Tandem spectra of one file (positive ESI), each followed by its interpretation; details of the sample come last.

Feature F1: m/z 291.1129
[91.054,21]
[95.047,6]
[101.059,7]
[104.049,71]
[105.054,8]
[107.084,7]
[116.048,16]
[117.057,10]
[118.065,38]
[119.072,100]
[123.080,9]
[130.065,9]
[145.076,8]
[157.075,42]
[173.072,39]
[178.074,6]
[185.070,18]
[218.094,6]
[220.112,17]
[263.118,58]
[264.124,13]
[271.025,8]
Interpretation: Tentatively Piperafizine B, Oc1nc(=Cc2ccccc2)c(O)nc1=Cc1ccccc1 (C18H14N2O2, [M+H]+). Retention 4.1 min.
Possible structures for C18H14N2O2 [M+H]+ (probability): Piperafizine B, Oc1nc(=Cc2ccccc2)c(O)nc1=Cc1ccccc1: 61%; 4,5-dibenzylidenediazinane-3,6-dione, O=c1[nH][nH]c(=O)c(=Cc2ccccc2)c1=Cc1ccccc1: 5%; other: 34%
Assigned peaks: 91.054 C7H7+; 104.049 C7H6N+; 116.048 C8H6N+; 118.065 C8H8N+; 119.072 C8H9N+•; 130.065 C9H8N+; 145.076 C9H9N2+; 157.075 C10H9N2+; 185.070 C11H9N2O+; 220.112 C16H14N+ (C2HNO2 lost); 263.118 C17H15N2O+ (CO lost)

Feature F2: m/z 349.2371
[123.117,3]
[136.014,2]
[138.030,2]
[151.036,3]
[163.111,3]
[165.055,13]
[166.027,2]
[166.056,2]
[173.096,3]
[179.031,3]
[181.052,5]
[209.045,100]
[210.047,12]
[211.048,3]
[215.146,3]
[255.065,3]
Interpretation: Ion formula probably C21H33O4+. Some main peaks are unassigned, so the spectrum may be mixed. Retention 4.1 min.

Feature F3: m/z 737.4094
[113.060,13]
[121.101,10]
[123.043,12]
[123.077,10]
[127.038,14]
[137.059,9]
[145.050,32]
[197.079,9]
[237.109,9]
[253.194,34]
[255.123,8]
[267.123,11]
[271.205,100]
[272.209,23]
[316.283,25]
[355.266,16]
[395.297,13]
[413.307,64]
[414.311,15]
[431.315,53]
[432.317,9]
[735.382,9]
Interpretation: Ion formula probably C39H61O13+. Likely class: Steroids and steroid derivatives. Retention 4.3 min.
Assigned peaks: 113.060 C6H9O2+; 121.101 C9H13+; 127.038 C6H7O3+; 137.059 C8H9O2+; 145.050 C6H9O4+; 253.194 C19H25+; 255.123 C13H19O5+; 267.123 C14H19O5+; 271.205 C19H27O+; 431.315 C27H43O4+

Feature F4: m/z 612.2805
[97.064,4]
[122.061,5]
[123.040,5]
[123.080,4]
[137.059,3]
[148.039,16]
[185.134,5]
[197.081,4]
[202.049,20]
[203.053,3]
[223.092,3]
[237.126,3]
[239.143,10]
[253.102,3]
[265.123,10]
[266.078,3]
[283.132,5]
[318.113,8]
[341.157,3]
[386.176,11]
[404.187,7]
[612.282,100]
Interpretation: Likely formula C33H41NO10 ([M+H]+, ion C33H42NO10+). Likely class: Steroids and steroid derivatives. Retention 4.7 min.
Possible structures for C33H41NO10 [M+H]+ (probability): CC(=O)OCC1(C)C(OC(=O)C(C)C)CCC2(C)C1CC(OC(C)=O)C1(C)Oc3cc(-c4cccnc4)oc(=O)c3C(O)C21: 15%; Pyripyropene K, CCC(=O)OCC1(C)C(OC(=O)CC)CCC2(C)C1CC(OC(C)=O)C1(C)Oc3cc(-c4cccnc4)oc(=O)c3C(O)C21: 12%; CC(=O)OCC1(C)C(OC(C)=O)CCC2(C)C1CC(OC(=O)C(C)C)C1(C)Oc3cc(-c4cccnc4)oc(=O)c3C(O)C21: 11%; CC(=O)OC1CCC2(C)C(CC(OC(C)=O)C3(C)Oc4cc(-c5cccnc5)oc(=O)c4C(O)C23)C1(C)COC(=O)C(C)C: 9%; Pyripyropene L, CCC(=O)OCC1(C)C(OC(C)=O)CCC2(C)C1CC(OC(=O)CC)C1(C)Oc3cc(-c4cccnc4)oc(=O)c3C(O)C21: 6%; other: 47%
Assigned peaks: 137.059 C8H9O2+; 148.039 C8H6NO2+; 197.081 C10H13O4+; 202.049 C11H8NO3+; 237.126 C17H17O+; 239.143 C17H19O+; 265.123 C18H17O2+; 266.078 C13H14O6+•; 283.132 C18H19O3+; 318.113 C20H16NO3+; 386.176 C25H24NO3+; 612.282 C33H42NO10+ precursor

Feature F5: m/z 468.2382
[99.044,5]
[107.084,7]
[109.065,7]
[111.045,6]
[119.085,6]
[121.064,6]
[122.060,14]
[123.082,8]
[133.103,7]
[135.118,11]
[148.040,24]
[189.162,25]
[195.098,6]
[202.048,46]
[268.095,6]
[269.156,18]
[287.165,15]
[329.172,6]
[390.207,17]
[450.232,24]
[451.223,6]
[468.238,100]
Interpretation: Likely formula C27H33NO6 ([M+H]+, ion C27H34NO6+). Retention 4.7 min.

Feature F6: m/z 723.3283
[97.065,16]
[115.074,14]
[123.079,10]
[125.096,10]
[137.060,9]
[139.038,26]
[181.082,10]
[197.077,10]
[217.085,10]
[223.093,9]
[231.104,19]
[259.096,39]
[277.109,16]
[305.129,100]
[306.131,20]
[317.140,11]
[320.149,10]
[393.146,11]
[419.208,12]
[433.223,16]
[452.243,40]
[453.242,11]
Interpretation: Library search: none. Candidate ion formulas, none certain: C42H47N2O9+ (score 0.09, explains 92%). Fragments with one fitting formula: 125.096 C8H13O+, 97.065 C6H9O+. Retention 5.0 min.

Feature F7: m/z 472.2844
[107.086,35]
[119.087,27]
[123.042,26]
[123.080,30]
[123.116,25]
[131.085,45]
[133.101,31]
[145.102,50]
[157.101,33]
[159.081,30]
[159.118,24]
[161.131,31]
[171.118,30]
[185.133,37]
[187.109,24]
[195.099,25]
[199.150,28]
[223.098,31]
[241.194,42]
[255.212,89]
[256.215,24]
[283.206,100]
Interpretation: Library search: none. Formula: undetermined. Fragments with one fitting formula: 157.101 C12H13+, 133.101 C10H13+, 131.085 C10H11+, 123.116 C9H15+. Retention 5.6 min.

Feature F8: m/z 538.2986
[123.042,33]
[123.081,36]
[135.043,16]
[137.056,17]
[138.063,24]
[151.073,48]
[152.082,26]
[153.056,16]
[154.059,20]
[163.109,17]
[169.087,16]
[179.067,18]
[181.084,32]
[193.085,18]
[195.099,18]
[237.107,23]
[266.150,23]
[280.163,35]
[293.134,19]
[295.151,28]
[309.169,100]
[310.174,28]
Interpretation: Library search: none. Formula: undetermined. Retention 5.7 min.

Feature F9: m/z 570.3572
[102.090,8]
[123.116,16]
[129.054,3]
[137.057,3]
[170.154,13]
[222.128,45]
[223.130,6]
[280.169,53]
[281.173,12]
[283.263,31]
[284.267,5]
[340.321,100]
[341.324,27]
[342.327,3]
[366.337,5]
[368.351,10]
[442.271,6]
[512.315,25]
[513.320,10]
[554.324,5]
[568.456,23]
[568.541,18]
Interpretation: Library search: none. Formula: undetermined. Fragments with one fitting formula: 170.154 C10H20NO+, 123.116 C9H15+. Retention 5.7 min.

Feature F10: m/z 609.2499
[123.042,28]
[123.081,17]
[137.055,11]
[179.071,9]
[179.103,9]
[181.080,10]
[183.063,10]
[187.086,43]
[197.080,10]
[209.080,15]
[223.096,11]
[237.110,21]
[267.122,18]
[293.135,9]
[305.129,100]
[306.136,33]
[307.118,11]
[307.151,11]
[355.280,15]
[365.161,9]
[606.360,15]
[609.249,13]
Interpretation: Ion formula probably C38H33N4O4+. This scan alone may not settle the call. Retention 5.7 min.
Assigned peaks: 137.055 C3H9N2O4+; 179.103 C6H15N2O4+; 187.086 C11H11N2O+; 197.080 C10H13O4+; 209.080 C11H13O4+; 223.096 C12H15O4+; 237.110 C11H15N3O3+•; 267.122 C12H17N3O4+•; 305.129 C19H17N2O2+; 306.136 C19H18N2O2+•; 307.118 C17H15N4O2+; 365.161 C20H21N4O3+; 609.249 C38H33N4O4+ precursor

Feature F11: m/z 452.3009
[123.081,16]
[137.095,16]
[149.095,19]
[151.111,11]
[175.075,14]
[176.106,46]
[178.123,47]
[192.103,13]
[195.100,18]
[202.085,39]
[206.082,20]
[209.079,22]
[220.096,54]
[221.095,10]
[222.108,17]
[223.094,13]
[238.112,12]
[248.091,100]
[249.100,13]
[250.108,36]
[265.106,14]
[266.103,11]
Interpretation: Ion formula probably C25H42NO6+. Retention 5.9 min.
Assigned peaks: 137.095 C9H13O+; 149.095 C10H13O+; 151.111 C10H15O+; 175.075 C11H11O2+; 176.106 C11H14NO+; 178.123 C11H16NO+; 195.100 C11H15O3+; 202.085 C12H12NO2+; 220.096 C12H14NO3+; 221.095 C16H13O+; 248.091 C13H14NO4+; 249.100 C13H15NO4+•; 250.108 C13H16NO4+; 265.106 C14H17O5+; 266.103 C13H16NO5+

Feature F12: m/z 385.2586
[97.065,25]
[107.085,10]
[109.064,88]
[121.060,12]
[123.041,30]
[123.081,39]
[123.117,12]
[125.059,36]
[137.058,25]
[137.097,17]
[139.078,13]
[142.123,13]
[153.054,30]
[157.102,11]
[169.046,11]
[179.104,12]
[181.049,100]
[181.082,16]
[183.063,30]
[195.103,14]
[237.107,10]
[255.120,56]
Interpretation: Likely formula C21H36O6 ([M+H]+, ion C21H37O6+). This scan alone may not settle the call. Retention 6.0 min.
Possible structures for C21H36O6 [M+H]+ (probability): tributyl cyclohexane-1,2,3-tricarboxylate, CCCCOC(=O)C1CCCC(C(=O)OCCCC)C1C(=O)OCCCC: 20%; tributyl cyclohexane-1,2,4-tricarboxylate, CCCCOC(=O)C1CCC(C(=O)OCCCC)C(C(=O)OCCCC)C1: 13%; tris(2-methylpropyl) cyclohexane-1,2,3-tricarboxylate, CC(C)COC(=O)C1CCCC(C(=O)OCC(C)C)C1C(=O)OCC(C)C: 8%; tributyl cyclohexane-1,3,5-tricarboxylate, CCCCOC(=O)C1CC(C(=O)OCCCC)CC(C(=O)OCCCC)C1: 6%; tris(2-methylpropyl) cyclohexane-1,2,4-tricarboxylate, CC(C)COC(=O)C1CCC(C(=O)OCC(C)C)C(C(=O)OCC(C)C)C1: 5%; other: 48%
Assigned peaks: 97.065 C6H9O+; 107.085 C8H11+; 109.064 C7H9O+; 123.117 C9H15+; 125.059 C7H9O2+; 153.054 C8H9O3+; 157.102 C12H13+; 181.049 C9H9O4+

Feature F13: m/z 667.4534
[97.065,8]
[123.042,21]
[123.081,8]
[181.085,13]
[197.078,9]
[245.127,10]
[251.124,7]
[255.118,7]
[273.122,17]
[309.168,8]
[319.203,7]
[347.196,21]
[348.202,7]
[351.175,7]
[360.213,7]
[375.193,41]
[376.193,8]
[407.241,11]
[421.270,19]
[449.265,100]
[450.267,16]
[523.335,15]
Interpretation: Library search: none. Formula: undetermined. Fragments with one fitting formula: 97.065 C6H9O+. Retention 6.3 min.

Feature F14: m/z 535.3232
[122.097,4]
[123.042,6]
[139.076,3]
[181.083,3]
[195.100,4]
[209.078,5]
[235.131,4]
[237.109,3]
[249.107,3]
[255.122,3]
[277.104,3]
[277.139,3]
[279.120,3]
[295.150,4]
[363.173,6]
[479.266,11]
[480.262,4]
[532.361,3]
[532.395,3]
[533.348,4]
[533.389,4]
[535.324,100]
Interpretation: Ion formula probably C28H48NaO8+. This ion alone may not settle the call. Retention 6.4 min.

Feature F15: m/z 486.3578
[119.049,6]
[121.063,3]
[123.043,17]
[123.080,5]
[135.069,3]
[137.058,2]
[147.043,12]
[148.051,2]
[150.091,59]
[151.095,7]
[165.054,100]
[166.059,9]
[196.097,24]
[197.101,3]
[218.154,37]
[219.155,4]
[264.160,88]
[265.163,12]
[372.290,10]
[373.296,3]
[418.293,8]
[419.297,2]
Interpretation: [M+H]+ of C30H47NO4, probably Melearoride A, CCCCCC1CCC(C)CCCCC(=O)N(C)C(Cc2ccc(OCC=C(C)C)cc2)C(=O)O1. Retention 6.5 min.
Possible structures for C30H47NO4 [M+H]+ (probability): Melearoride A, CCCCCC1CCC(C)CCCCC(=O)N(C)C(Cc2ccc(OCC=C(C)C)cc2)C(=O)O1: 73%; other: 27%
Assigned peaks: 119.049 C8H7O+; 147.043 C9H7O2+; 150.091 C9H12NO+; 165.054 C9H9O3+; 196.097 C10H14NO3+; 218.154 C14H20NO+; 264.160 C15H22NO3+; 372.290 C24H38NO2+; 418.293 C25H40NO4+ (C5H8 lost)

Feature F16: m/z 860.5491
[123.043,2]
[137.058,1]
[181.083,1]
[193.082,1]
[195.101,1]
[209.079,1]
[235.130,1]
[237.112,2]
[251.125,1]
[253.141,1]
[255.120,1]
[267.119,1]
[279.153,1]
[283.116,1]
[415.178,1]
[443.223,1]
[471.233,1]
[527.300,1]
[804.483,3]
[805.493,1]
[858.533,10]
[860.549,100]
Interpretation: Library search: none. Formula: undetermined. Mass differences fit C4H8 to 804.483. Retention 7.0 min.

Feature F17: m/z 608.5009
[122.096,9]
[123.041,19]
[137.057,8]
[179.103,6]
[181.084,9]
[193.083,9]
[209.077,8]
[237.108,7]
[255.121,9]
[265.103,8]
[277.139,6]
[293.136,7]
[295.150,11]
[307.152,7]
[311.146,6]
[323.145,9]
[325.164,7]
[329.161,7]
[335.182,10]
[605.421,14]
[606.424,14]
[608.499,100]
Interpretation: Ion formula probably C38H67NNaO3+. This ion alone may not settle the call. Retention 8.3 min.

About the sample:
Source: Pyrenochaetopsis leptospora
MS platform: impact HD
Preparation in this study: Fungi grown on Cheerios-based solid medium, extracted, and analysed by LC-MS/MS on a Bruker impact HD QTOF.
Material: fungal culture extract
Medium: Cheerios-based medium
Data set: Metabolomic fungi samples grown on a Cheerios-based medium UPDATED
